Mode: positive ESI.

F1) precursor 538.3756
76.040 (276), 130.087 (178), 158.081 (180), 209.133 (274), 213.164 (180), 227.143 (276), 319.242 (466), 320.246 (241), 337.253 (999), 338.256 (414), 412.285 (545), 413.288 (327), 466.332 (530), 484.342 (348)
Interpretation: Main product ions: 484.342 C30H46NO4+, 466.332 C30H44NO3+. Likely formula C30H51NO7 ([M+H]+, ion C30H52NO7+). Class: Steroids and steroid derivatives. Observed at 494 s.

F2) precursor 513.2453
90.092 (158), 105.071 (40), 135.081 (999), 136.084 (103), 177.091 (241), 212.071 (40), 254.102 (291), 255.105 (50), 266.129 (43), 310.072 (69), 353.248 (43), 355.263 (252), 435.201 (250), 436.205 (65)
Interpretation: Losses from the precursor: C6H6 to 435.201. Small ions: 135.081 C9H11O+, 90.092 C4H12NO+. No formula scored well. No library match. Observed at 496 s.

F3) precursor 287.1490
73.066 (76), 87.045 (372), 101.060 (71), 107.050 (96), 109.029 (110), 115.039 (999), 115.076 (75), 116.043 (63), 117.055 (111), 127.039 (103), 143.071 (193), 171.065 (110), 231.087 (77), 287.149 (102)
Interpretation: Small ions: 127.039 C6H7O3+, 117.055 C5H9O3+, 115.039 C5H7O3+, 109.029 C6H5O2+, 87.045 C4H7O2+. Tentative formulas, best first: C14H23O6+ (89% of fragment height). The first would be C14H22O6 as [M+H]+. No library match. Observed at 493 s.

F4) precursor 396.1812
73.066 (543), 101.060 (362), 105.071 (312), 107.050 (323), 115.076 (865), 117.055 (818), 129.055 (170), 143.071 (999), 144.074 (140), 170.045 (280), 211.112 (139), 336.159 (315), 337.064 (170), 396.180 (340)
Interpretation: Tentative composition C23H26NO5+. This scan alone may not settle the call. Observed at 496 s.

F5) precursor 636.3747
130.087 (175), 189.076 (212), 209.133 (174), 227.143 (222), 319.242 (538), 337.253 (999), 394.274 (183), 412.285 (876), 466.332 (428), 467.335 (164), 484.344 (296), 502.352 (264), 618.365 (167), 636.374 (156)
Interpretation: Losses from the precursor: H2O to 618.365. Tentative formulas, best first: C34H54NO10+ (89% of fragment height). Assuming C34H54NO10+: main product ions: 412.285 C26H38NO3+, 337.253 C24H33O+. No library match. Observed at 494 s.

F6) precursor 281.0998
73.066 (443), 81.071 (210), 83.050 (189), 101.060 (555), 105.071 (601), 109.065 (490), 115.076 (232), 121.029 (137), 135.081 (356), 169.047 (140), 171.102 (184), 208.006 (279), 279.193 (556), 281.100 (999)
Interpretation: Small ions: 135.081 C9H11O+, 115.076 C6H11O2+, 109.065 C7H9O+, 105.071 C8H9+, 101.060 C5H9O2+. No formula scored well. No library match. Observed at 495 s.

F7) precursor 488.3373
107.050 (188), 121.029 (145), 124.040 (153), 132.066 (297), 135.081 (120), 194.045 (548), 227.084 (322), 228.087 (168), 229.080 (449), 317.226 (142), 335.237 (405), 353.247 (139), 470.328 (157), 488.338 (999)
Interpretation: Losses from the precursor: H2O to 470.328. Tentative composition C29H46NO5+. This ion alone may not settle the call. Observed at 495 s.

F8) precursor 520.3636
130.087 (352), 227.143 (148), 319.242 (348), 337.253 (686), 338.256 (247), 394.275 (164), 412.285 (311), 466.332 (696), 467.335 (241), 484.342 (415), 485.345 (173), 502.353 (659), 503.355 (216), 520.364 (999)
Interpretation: Tentative composition C30H50NO6+. This ion alone may not settle the call. Observed at 493 s.

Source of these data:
Organism: Fusarium fujikuroi
Acquired on: Q Exactive
Study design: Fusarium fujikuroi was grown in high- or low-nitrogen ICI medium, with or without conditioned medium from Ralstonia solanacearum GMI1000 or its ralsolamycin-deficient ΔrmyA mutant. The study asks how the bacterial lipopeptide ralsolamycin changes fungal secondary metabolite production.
Medium: high-nitrogen ICI medium (60 mM NH4NO3)
Treatment: unconditioned medium control
Material: culture extract
Data set: Fusarium
